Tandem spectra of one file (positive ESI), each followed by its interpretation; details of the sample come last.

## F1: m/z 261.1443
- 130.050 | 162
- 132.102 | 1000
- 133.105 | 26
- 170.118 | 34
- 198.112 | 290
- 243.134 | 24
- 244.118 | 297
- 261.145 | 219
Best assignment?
Tentatively gamma-Glutamylleucine, CC(C)CC(NC(=O)CCC(N)C(=O)O)C(=O)O or a related isomer (C11H20N2O5, [M+H]+). (p = 0.67). Observed at 57 s.
Peak formulas, by exact mass: 261.145 precursor | 244.118 C11H18NO5+ (NH3 lost) | 198.112 C10H16NO3+ (CH5NO2 lost) | 132.102 C6H14NO2+ | 130.050 C5H8NO3+
Candidates for C11H20N2O5 [M+H]+, with the chance of each: gamma-Glutamylleucine, CC(C)CC(NC(=O)CCC(N)C(=O)O)C(=O)O, p=0.67 | gamma-Glu-Ile, CCC(C)C(NC(=O)CCC(N)C(=O)O)C(=O)O, p=0.09 | none of these, p=0.24

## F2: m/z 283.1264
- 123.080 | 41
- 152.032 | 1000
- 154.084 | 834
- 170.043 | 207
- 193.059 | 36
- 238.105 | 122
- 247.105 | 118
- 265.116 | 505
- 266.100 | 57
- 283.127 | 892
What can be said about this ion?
Tentatively gamma-Glutamylleucine, CC(C)CC(NC(=O)CCC(N)C(=O)O)C(=O)O or a related isomer (C11H20N2O5, [M+Na]+). (p = 0.54). Observed at 63 s.
Peak formulas, by exact mass: 283.127 precursor | 266.100 C11H17NNaO5+ (NH3 lost) | 265.116 C11H18N2NaO4+ (H2O lost) | 238.105 C10H17NNaO4+ (CH3NO lost) | 170.043 C5H9NNaO4+ | 154.084 C6H13NNaO2+ | 152.032 C5H7NNaO3+ | 123.080 C8H11O+
Candidates for C11H20N2O5 [M+Na]+, with the chance of each: gamma-Glutamylleucine, CC(C)CC(NC(=O)CCC(N)C(=O)O)C(=O)O, p=0.15 | gamma-Glu-Ile, CCC(C)C(NC(=O)CCC(N)C(=O)O)C(=O)O, p=0.05 | none of these, p=0.80

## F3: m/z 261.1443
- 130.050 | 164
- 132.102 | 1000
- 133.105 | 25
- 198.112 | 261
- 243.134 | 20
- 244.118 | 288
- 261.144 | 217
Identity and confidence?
Tentatively gamma-Glutamylleucine, CC(C)CC(NC(=O)CCC(N)C(=O)O)C(=O)O or a related isomer (C11H20N2O5, [M+H]+). Class: Carboxylic acids and derivatives. (p = 0.67). Observed at 67 s.
Peak formulas, by exact mass: 261.144 precursor | 244.118 C11H18NO5+ (NH3 lost) | 198.112 C10H16NO3+ (CH5NO2 lost) | 132.102 C6H14NO2+ | 130.050 C5H8NO3+
Candidates for C11H20N2O5 [M+H]+, with the chance of each: gamma-Glutamylleucine, CC(C)CC(NC(=O)CCC(N)C(=O)O)C(=O)O, p=0.67 | gamma-Glu-Ile, CCC(C)C(NC(=O)CCC(N)C(=O)O)C(=O)O, p=0.09 | none of these, p=0.24

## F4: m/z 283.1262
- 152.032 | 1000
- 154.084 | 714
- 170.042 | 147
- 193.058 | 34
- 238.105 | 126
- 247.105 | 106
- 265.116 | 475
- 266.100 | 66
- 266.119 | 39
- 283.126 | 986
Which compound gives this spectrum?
Tentatively gamma-Glutamylleucine, CC(C)CC(NC(=O)CCC(N)C(=O)O)C(=O)O or a related isomer (C11H20N2O5, [M+Na]+). Class: Carboxylic acids and derivatives. (p = 0.54). Observed at 68 s.
Peak formulas, by exact mass: 283.126 precursor | 266.100 C11H17NNaO5+ (NH3 lost) | 265.116 C11H18N2NaO4+ (H2O lost) | 238.105 C10H17NNaO4+ (CH3NO lost) | 170.042 C5H9NNaO4+ | 154.084 C6H13NNaO2+ | 152.032 C5H7NNaO3+
Candidates for C11H20N2O5 [M+Na]+, with the chance of each: gamma-Glutamylleucine, CC(C)CC(NC(=O)CCC(N)C(=O)O)C(=O)O, p=0.15 | gamma-Glu-Ile, CCC(C)C(NC(=O)CCC(N)C(=O)O)C(=O)O, p=0.05 | none of these, p=0.80

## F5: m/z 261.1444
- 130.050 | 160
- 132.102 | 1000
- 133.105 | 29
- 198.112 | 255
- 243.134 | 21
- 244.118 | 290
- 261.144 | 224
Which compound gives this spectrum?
Tentatively gamma-Glutamylleucine, CC(C)CC(NC(=O)CCC(N)C(=O)O)C(=O)O or a related isomer (C11H20N2O5, [M+H]+). (p = 0.67). Observed at 72 s.
Peak formulas, by exact mass: 261.144 precursor | 244.118 C11H18NO5+ (NH3 lost) | 198.112 C10H16NO3+ (CH5NO2 lost) | 132.102 C6H14NO2+ | 130.050 C5H8NO3+
Candidates for C11H20N2O5 [M+H]+, with the chance of each: gamma-Glutamylleucine, CC(C)CC(NC(=O)CCC(N)C(=O)O)C(=O)O, p=0.67 | gamma-Glu-Ile, CCC(C)C(NC(=O)CCC(N)C(=O)O)C(=O)O, p=0.09 | none of these, p=0.24

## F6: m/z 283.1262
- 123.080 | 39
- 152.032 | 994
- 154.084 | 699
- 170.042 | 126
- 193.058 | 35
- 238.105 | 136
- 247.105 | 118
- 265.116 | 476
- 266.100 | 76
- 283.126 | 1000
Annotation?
Tentatively gamma-Glutamylleucine, CC(C)CC(NC(=O)CCC(N)C(=O)O)C(=O)O or a related isomer (C11H20N2O5, [M+Na]+). (p = 0.54). Observed at 73 s.
Peak formulas, by exact mass: 283.126 precursor | 266.100 C11H17NNaO5+ (NH3 lost) | 265.116 C11H18N2NaO4+ (H2O lost) | 238.105 C10H17NNaO4+ (CH3NO lost) | 170.042 C5H9NNaO4+ | 154.084 C6H13NNaO2+ | 152.032 C5H7NNaO3+
Candidates for C11H20N2O5 [M+Na]+, with the chance of each: gamma-Glutamylleucine, CC(C)CC(NC(=O)CCC(N)C(=O)O)C(=O)O, p=0.15 | gamma-Glu-Ile, CCC(C)C(NC(=O)CCC(N)C(=O)O)C(=O)O, p=0.05 | none of these, p=0.80

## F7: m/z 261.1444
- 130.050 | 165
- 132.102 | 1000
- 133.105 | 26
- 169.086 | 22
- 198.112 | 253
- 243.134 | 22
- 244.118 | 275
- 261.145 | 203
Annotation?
Tentatively gamma-Glutamylleucine, CC(C)CC(NC(=O)CCC(N)C(=O)O)C(=O)O or a related isomer (C11H20N2O5, [M+H]+). Class: Carboxylic acids and derivatives. (p = 0.67). Observed at 78 s.
Peak formulas, by exact mass: 261.145 precursor | 244.118 C11H18NO5+ (NH3 lost) | 198.112 C10H16NO3+ (CH5NO2 lost) | 132.102 C6H14NO2+ | 130.050 C5H8NO3+
Candidates for C11H20N2O5 [M+H]+, with the chance of each: gamma-Glutamylleucine, CC(C)CC(NC(=O)CCC(N)C(=O)O)C(=O)O, p=0.67 | gamma-Glu-Ile, CCC(C)C(NC(=O)CCC(N)C(=O)O)C(=O)O, p=0.09 | none of these, p=0.24

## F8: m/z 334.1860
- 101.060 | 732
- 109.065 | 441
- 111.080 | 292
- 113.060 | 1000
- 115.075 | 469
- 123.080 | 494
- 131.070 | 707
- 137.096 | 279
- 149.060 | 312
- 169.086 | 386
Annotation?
Ion C15H28NO7+, likely [M+NH4]+ of C15H24O7; structure open. (p = 0.87). Observed at 268 s.
Peak formulas, by exact mass: 169.086 C9H13O3+ | 149.060 C9H9O2+ | 137.096 C9H13O+ | 131.070 C6H11O3+ | 123.080 C8H11O+ | 115.075 C6H11O2+ | 113.060 C6H9O2+ | 111.080 C7H11O+ | 109.065 C7H9O+ | 101.060 C5H9O2+

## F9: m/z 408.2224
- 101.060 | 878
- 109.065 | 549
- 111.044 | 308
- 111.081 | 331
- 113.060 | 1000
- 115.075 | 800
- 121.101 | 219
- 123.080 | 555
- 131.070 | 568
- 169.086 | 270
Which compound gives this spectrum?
Ion C18H34NO9+, likely [M+NH4]+ of C18H30O9; structure open. (p = 0.76). Observed at 278 s.
Peak formulas, by exact mass: 169.086 C9H13O3+ | 131.070 C6H11O3+ | 123.080 C8H11O+ | 121.101 C9H13+ | 115.075 C6H11O2+ | 113.060 C6H9O2+ | 111.081 C7H11O+ | 111.044 C6H7O2+ | 109.065 C7H9O+ | 101.060 C5H9O2+

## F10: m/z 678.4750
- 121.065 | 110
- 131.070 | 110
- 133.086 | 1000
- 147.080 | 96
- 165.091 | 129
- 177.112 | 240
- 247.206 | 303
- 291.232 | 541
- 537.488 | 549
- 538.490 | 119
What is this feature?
Tentatively CCCCCCCCCc1ccc(OCCOCCOCCOCCOCCOCCOCCOCCOCCOCCO)cc1 or a related isomer (C35H64O11, [M+NH4]+). (p = 0.52). Observed at 459 s.
Peak formulas, by exact mass: 537.488 C34H65O4+ | 291.232 C19H31O2+ | 247.206 C17H27O+ | 177.112 C8H17O4+ | 165.091 C10H13O2+ | 147.080 C10H11O+ | 133.086 C6H13O3+ | 131.070 C6H11O3+ | 121.065 C8H9O+
Candidates for C35H64O11 [M+NH4]+, with the chance of each: CCCCCCCCCc1ccc(OCCOCCOCCOCCOCCOCCOCCOCCOCCOCCO)cc1, p=0.20 | CCCCCC(C)(CC)c1ccc(OCCOCCOCCOCCOCCOCCOCCOCCOCCOCCO)cc1, p=0.03 | none of these, p=0.77

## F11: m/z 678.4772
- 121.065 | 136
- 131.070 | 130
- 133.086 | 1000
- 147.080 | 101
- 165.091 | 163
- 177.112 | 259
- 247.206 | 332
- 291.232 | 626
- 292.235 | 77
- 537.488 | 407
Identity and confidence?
Tentatively CCCCCCCCCc1ccc(OCCOCCOCCOCCOCCOCCOCCOCCOCCOCCO)cc1 or a related isomer (C35H64O11, [M+NH4]+). (p = 0.52). Observed at 460 s.
Peak formulas, by exact mass: 537.488 C34H65O4+ | 291.232 C19H31O2+ | 247.206 C17H27O+ | 177.112 C8H17O4+ | 165.091 C10H13O2+ | 147.080 C10H11O+ | 133.086 C6H13O3+ | 131.070 C6H11O3+ | 121.065 C8H9O+
Candidates for C35H64O11 [M+NH4]+, with the chance of each: CCCCCCCCCc1ccc(OCCOCCOCCOCCOCCOCCOCCOCCOCCOCCO)cc1, p=0.20 | CCCCCC(C)(CC)c1ccc(OCCOCCOCCOCCOCCOCCOCCOCCOCCOCCO)cc1, p=0.03 | none of these, p=0.77

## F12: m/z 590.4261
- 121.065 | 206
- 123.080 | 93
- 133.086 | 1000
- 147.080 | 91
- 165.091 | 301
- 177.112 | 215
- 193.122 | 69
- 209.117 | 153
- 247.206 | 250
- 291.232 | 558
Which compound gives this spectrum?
Tentatively CCCCCCCCCc1ccc(OCCOCCOCCOCCOCCOCCOCCOCCO)cc1 or a related isomer (C31H56O9, [M+NH4]+). (p = 0.52). Observed at 465 s.
Peak formulas, by exact mass: 291.232 C19H31O2+ | 247.206 C17H27O+ | 209.117 C12H17O3+ | 193.122 C12H17O2+ | 165.091 C10H13O2+ | 147.080 C10H11O+ | 123.080 C8H11O+ | 121.065 C8H9O+
Candidates for C31H56O9 [M+NH4]+, with the chance of each: CCCCCCCCCc1ccc(OCCOCCOCCOCCOCCOCCOCCOCCO)cc1, p=0.32 | CCCCCCC(C)(C)c1ccc(OCCOCCOCCOCCOCCOCCOCCOCCO)cc1, p=0.06 | CCC(C)CCC(CC)c1ccc(OCCOCCOCCOCCOCCOCCOCCOCCO)cc1, p=0.04 | CCCCC(CCCC)c1ccc(OCCOCCOCCOCCOCCOCCOCCOCCO)cc1, p=0.04 | CCCCCC(C)(CC)c1ccc(OCCOCCOCCOCCOCCOCCOCCOCCO)cc1, p=0.03 | none of these, p=0.51

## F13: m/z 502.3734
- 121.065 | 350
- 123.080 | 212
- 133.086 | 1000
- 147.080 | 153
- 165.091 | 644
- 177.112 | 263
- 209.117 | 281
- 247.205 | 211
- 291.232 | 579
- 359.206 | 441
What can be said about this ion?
Tentatively CCCCCCCCCc1ccc(OCCOCCOCCOCCOCCOCCO)cc1 or a related isomer (C27H48O7, [M+NH4]+). Class: Benzene and substituted derivatives. (p = 0.51). Observed at 467 s.
Peak formulas, by exact mass: 359.206 C18H31O7+ | 247.205 C17H27O+ | 209.117 C12H17O3+ | 165.091 C10H13O2+ | 147.080 C10H11O+ | 123.080 C8H11O+ | 121.065 C8H9O+
Candidates for C27H48O7 [M+NH4]+, with the chance of each: CCCCCCCCCc1ccc(OCCOCCOCCOCCOCCOCCO)cc1, p=0.37 | CCCCCCC(C)(C)c1ccc(OCCOCCOCCOCCOCCOCCO)cc1, p=0.29 | CCC(C)CCC(CC)c1ccc(OCCOCCOCCOCCOCCOCCO)cc1, p=0.04 | none of these, p=0.30

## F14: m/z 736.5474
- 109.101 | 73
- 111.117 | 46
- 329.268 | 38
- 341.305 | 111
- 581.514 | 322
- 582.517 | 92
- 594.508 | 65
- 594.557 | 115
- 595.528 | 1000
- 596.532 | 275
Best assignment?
Tentative composition C39H79NO9P+. (p = 0.74). Observed at 485 s.
Peak formulas, by exact mass: 595.528 C37H71O5+ | 594.508 C36H68NO5+ | 581.514 C36H69O5+ | 341.305 C21H41O3+ | 111.117 C8H15+ | 109.101 C8H13+

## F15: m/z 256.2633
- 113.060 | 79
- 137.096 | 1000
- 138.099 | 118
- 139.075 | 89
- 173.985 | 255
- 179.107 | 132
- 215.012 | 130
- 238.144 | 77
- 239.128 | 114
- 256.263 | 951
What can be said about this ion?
No confident match or formula. Observed at 493 s.

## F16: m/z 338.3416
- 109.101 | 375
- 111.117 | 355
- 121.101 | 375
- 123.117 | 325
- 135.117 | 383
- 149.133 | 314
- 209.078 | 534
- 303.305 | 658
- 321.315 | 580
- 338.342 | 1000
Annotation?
Tentatively the lipid FA 22:1 amide (C22H43NO, [M+H]+). (p = 0.58). Observed at 495 s.
Peak formulas, by exact mass: 338.342 precursor | 321.315 C22H41O+ (NH3 lost) | 303.305 C22H39+ (H2O + NH3 lost) | 149.133 C11H17+ | 135.117 C10H15+ | 123.117 C9H15+ | 121.101 C9H13+ | 111.117 C8H15+ | 109.101 C8H13+

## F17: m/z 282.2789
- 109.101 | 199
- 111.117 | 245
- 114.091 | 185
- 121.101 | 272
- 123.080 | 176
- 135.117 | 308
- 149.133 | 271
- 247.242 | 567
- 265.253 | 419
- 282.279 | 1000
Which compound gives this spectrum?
Tentatively the lipid FA 18:1 amide (C18H35NO, [M+H]+). (p = 0.52). Observed at 499 s.
Peak formulas, by exact mass: 282.279 precursor | 265.253 C18H33O+ (NH3 lost) | 247.242 C18H31+ (H2O + NH3 lost) | 149.133 C11H17+ | 135.117 C10H15+ | 123.080 C8H11O+ | 121.101 C9H13+ | 114.091 C6H12NO+ | 111.117 C8H15+ | 109.101 C8H13+

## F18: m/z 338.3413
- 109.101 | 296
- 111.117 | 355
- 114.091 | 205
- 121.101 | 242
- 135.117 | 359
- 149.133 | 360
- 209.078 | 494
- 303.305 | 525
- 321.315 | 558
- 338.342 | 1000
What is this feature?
Tentatively the lipid FA 22:1 amide (C22H43NO, [M+H]+). (p = 0.59). Observed at 500 s.
Peak formulas, by exact mass: 338.342 precursor | 321.315 C22H41O+ (NH3 lost) | 303.305 C22H39+ (H2O + NH3 lost) | 149.133 C11H17+ | 135.117 C10H15+ | 121.101 C9H13+ | 114.091 C6H12NO+ | 111.117 C8H15+ | 109.101 C8H13+

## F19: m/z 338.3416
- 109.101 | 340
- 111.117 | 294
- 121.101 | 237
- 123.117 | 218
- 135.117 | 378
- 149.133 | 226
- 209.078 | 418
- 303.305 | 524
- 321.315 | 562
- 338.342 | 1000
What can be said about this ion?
Tentatively the lipid FA 22:1 amide (C22H43NO, [M+H]+). (p = 0.59). Observed at 505 s.
Peak formulas, by exact mass: 338.342 precursor | 321.315 C22H41O+ (NH3 lost) | 303.305 C22H39+ (H2O + NH3 lost) | 149.133 C11H17+ | 135.117 C10H15+ | 123.117 C9H15+ | 121.101 C9H13+ | 111.117 C8H15+ | 109.101 C8H13+

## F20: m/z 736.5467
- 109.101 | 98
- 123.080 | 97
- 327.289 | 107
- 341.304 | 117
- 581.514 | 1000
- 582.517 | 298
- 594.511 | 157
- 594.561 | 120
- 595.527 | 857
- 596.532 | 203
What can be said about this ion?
Tentatively the lipid PE 34:0;O (C39H78NO9P, [M+H]+). (p = 0.57). Observed at 514 s.
Peak formulas, by exact mass: 595.527 C37H71O5+ | 594.511 C36H68NO5+ | 581.514 C36H69O5+ | 341.304 C21H41O3+ | 327.289 C20H39O3+ | 123.080 C8H11O+ | 109.101 C8H13+

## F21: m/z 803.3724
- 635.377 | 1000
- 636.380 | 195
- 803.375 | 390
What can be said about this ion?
Tentative composition C40H51N8O10+. Observed at 527 s.

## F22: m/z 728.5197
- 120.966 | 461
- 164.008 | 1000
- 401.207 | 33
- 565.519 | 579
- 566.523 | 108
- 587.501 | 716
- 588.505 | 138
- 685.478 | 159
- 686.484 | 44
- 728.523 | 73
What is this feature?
Tentatively the lipid PE 33:0 (C38H76NO8P, [M+Na]+). (p = 0.58). Observed at 650 s.
Peak formulas, by exact mass: 728.523 precursor | 685.478 C36H71NaO8P+ (C2H5N lost) | 587.501 C36H68NaO4+ | 164.008 C2H8NNaO4P+

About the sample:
Species: Streptomyces sp.
Acquired on: Q Exactive
Extract: methanol
Material: culture extract
Medium: ISP-2 agar
Method: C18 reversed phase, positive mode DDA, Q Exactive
Time: 14 days
Project: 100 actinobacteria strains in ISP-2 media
